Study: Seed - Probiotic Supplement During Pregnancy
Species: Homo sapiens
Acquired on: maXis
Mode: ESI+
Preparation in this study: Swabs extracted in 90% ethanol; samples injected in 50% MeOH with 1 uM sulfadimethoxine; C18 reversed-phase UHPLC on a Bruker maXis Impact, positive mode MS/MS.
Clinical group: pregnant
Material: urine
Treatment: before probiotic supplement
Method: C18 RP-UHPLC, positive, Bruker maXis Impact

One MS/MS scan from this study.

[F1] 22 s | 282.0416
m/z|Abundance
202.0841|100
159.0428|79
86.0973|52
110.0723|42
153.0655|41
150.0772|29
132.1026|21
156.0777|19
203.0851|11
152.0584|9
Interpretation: Ion C10H13NNaO5S+, likely [M+Na]+ of C10H13NO5S; structure open. Another ion of the same compound would help confirm this.
Peak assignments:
159.0428 C8H8NaO2+ (C2H5NO3S lost)
202.0841 C10H13NNaO2+ (SO3 lost)
